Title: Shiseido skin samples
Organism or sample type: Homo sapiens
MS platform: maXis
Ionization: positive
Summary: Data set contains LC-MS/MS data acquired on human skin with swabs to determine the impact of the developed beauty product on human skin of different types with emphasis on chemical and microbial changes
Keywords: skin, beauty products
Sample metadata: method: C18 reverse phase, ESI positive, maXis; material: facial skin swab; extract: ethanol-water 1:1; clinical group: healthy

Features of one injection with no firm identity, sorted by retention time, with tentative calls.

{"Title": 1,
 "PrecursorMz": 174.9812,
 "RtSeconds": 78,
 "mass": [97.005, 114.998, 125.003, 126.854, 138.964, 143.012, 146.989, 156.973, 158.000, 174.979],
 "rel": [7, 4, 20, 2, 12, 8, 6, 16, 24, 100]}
Likely inorganic or metal-containing ion. This scan alone may not settle the call.

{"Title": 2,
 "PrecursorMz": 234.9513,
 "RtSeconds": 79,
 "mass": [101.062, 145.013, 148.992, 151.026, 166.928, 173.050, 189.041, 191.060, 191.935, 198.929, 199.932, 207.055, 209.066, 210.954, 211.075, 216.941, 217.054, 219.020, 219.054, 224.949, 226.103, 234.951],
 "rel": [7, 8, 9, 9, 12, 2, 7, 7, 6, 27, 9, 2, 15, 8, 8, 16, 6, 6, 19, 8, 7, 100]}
Likely inorganic or metal-containing ion. This scan alone may not settle the call.

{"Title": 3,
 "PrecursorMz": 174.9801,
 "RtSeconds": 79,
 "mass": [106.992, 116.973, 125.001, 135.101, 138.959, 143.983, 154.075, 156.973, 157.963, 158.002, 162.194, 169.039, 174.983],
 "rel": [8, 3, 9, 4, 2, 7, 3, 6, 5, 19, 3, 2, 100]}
Likely inorganic or metal-containing ion. This scan alone may not settle the call.

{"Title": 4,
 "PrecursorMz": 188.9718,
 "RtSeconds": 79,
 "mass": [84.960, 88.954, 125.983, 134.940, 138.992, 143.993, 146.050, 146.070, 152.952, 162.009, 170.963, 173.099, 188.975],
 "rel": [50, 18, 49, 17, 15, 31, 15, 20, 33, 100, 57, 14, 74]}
Likely inorganic or metal-containing ion.

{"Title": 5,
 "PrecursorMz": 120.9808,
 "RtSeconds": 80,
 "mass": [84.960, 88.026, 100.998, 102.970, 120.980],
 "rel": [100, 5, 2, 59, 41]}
Precursor loses H2O to 102.970, 2 H2O to 84.960.

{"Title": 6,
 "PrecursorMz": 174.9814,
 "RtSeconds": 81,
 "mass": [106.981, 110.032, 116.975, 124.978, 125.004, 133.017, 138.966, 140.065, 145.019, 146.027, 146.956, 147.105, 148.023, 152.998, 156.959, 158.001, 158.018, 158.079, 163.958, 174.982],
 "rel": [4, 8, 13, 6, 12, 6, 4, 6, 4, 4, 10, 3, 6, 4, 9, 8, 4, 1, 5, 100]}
Likely inorganic or metal-containing ion. This scan alone may not settle the call.

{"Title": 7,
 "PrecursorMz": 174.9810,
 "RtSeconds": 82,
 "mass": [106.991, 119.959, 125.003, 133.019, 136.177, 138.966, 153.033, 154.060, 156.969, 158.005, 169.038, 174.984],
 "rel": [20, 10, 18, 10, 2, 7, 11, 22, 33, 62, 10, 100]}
Likely inorganic or metal-containing ion. This scan alone may not settle the call.

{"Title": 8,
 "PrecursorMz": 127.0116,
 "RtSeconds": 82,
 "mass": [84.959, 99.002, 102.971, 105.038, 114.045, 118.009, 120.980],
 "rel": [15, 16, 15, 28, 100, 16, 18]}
Likely inorganic or metal-containing ion. This scan alone may not settle the call.

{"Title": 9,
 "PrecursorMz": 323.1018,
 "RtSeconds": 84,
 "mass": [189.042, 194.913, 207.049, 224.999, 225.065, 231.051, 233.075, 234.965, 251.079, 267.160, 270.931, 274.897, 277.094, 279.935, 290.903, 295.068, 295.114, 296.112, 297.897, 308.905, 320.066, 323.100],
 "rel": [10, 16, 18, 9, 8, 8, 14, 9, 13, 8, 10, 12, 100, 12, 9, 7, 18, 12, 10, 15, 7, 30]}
Best ion formula, uncertain: C18H15N2O4+. This scan alone may not settle the call.

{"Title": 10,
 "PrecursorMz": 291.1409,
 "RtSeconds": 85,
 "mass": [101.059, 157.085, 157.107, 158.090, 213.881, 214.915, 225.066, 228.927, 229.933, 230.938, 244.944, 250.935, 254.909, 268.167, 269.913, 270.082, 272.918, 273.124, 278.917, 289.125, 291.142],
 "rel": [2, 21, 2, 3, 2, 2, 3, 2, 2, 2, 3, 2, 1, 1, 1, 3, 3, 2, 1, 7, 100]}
Ion formula C11H24NaO7+; adduct and structure open. Another ion of the same compound would help confirm this.

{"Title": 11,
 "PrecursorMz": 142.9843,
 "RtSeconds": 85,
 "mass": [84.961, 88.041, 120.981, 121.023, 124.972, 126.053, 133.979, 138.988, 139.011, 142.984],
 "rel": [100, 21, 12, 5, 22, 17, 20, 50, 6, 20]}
Likely inorganic or metal-containing ion.

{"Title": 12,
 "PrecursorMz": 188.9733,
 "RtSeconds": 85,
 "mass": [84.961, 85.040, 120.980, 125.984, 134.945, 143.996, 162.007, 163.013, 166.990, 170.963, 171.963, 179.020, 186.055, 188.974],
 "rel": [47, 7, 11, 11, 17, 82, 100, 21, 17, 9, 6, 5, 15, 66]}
Likely inorganic or metal-containing ion. This scan alone may not settle the call.

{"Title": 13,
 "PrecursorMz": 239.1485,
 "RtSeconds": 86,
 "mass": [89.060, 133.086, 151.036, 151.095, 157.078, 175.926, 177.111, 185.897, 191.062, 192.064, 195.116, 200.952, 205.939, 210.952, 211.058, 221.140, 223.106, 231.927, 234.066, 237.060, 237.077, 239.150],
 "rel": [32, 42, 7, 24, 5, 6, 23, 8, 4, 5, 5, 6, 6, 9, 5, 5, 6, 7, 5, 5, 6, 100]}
Best ion formula, uncertain: C10H23O6+.
Assigned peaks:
239.150 = precursor
221.140 = C10H21O5+ loss of H2O
177.111 = C8H17O4+ loss of C2H6O2
151.095 = C6H15O4+ loss of C4H8O2
133.086 = C6H13O3+
89.060 = C4H9O2+
Ranked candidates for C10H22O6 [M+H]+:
pentaethylene glycol, OCCOCCOCCOCCOCCO 43%
not listed 57%

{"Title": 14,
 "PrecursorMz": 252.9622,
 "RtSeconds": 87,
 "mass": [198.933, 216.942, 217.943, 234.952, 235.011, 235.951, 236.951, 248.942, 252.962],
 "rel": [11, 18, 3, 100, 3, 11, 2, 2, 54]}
Likely inorganic or metal-containing ion.

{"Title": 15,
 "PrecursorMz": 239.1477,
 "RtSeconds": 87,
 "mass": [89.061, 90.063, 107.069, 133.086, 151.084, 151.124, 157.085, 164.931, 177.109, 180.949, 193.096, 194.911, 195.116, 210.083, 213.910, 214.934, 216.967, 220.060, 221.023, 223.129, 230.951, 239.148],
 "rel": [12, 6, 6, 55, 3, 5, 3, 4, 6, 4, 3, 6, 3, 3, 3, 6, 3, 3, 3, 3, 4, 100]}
Likely pentaethylene glycol, OCCOCCOCCOCCOCCO (C10H22O6, [M+H]+). Class: Organooxygen compounds. This scan alone may not settle the call.
Assigned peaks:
239.148 = precursor
157.085 = C8H13O3+ loss of C2H10O3
133.086 = C6H13O3+ from *CCOCCOCCO
107.069 = C4H11O3+ from *OCCOCCO
89.061 = C4H9O2+ from *CCOCCO
Ranked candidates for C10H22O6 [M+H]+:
pentaethylene glycol, OCCOCCOCCOCCOCCO 85%
not listed 15%

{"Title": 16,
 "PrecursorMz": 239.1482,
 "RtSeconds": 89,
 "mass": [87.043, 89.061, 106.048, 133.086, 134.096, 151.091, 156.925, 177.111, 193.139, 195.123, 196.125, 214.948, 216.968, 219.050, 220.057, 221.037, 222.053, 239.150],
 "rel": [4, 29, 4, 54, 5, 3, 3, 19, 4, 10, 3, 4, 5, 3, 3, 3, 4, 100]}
Likely pentaethylene glycol, OCCOCCOCCOCCOCCO (C10H22O6, [M+H]+). This scan alone may not settle the call.
Assigned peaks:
239.150 = precursor
195.123 = C8H19O5+ loss of C2H4O
177.111 = C8H17O4+ from *CCOCCOCCOCCO
133.086 = C6H13O3+ from *CCOCCOCCO
89.061 = C4H9O2+ from *CCOCCO
87.043 = C4H7O2+
Ranked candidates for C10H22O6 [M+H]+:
pentaethylene glycol, OCCOCCOCCOCCOCCO 86%
not listed 14%

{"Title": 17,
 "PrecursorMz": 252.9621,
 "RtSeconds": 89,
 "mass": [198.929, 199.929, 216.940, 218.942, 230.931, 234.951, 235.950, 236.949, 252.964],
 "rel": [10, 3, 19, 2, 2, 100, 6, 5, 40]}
Likely inorganic or metal-containing ion.

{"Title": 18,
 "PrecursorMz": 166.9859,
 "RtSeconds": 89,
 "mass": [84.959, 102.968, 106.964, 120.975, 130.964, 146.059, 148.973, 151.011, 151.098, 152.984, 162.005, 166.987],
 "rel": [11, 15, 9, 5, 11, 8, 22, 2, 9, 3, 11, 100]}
Likely inorganic or metal-containing ion.

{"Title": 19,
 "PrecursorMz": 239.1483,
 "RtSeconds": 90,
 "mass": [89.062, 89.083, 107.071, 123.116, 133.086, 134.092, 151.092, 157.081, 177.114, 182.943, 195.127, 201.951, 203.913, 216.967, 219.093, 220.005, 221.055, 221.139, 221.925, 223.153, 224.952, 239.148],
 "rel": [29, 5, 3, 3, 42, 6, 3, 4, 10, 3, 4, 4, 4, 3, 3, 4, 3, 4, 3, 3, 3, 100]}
Best ion formula, uncertain: C10H23O6+.
Assigned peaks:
239.148 = precursor
221.139 = C10H21O5+ loss of H2O
177.114 = C8H17O4+ loss of C2H6O2
133.086 = C6H13O3+
123.116 = C9H15+
107.071 = C4H11O3+
89.062 = C4H9O2+
Ranked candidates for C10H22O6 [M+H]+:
pentaethylene glycol, OCCOCCOCCOCCOCCO 43%
not listed 57%

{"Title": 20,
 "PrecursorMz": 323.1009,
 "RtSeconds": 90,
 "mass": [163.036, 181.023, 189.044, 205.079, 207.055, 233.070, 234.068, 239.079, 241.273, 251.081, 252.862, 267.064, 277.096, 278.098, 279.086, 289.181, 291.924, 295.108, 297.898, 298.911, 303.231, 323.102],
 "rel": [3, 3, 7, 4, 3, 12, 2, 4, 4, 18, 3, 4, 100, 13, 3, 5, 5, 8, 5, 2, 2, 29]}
Best ion formula, uncertain: C18H15N2O4+. This scan alone may not settle the call.
Assigned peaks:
323.102 = precursor
295.108 = C17H15N2O3+ loss of CO
277.096 = C17H13N2O2+ loss of CH2O2
251.081 = C15H11N2O2+ loss of C3H4O2
239.079 = C14H11N2O2+ loss of C4H4O2
233.070 = C15H9N2O+ loss of C3H6O3

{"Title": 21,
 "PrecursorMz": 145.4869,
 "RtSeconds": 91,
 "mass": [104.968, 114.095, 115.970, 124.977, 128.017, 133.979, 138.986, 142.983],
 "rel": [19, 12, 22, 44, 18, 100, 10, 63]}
Likely inorganic or metal-containing ion.

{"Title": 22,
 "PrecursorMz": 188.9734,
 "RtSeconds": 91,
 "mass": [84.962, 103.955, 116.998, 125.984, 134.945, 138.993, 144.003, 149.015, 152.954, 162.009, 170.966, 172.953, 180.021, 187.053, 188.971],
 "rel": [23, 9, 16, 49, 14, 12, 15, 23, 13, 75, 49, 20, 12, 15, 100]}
Likely inorganic or metal-containing ion.
